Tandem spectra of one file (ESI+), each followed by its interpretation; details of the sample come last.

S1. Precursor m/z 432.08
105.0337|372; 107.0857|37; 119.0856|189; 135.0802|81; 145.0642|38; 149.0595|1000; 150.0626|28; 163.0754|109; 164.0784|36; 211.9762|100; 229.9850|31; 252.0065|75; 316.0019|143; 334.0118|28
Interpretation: Small ions: 135.0802 C9H11O+, 119.0856 C9H11+. Eluted at 4.8 min.

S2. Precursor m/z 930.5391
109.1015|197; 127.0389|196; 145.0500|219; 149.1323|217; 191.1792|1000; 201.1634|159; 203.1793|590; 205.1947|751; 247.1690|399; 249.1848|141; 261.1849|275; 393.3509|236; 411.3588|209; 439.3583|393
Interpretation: Small ions: 149.1323 C11H17+, 127.0389 C6H7O3+, 109.1015 C8H13+. Eluted at 4.1 min.

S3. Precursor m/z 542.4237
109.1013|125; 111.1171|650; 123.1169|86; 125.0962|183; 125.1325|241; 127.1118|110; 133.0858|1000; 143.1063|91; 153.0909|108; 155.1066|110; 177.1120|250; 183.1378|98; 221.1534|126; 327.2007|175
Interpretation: Small ions: 155.1066 C9H15O2+, 143.1063 C8H15O2+, 133.0858 C6H13O3+, 127.1118 C8H15O+, 125.1325 C9H17+, 125.0962 C8H13O+, 123.1169 C9H15+, 111.1171 C8H15+, 109.1013 C8H13+. Possible markers: 133.0858 (polyethylene glycol unit). Eluted at 4.8 min.

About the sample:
Listed for the study as a whole: Homo sapiens, Felis catus
Instrument: qExactive
Study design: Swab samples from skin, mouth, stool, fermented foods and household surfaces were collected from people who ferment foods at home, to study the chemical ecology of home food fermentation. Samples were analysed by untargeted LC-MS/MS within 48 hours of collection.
Sample: extract: 70% methanol swab extract; method: C18 reversed phase, positive mode, QExactive, data-dependent MS/MS
Data set: Fermentation Festival Samples GNPS
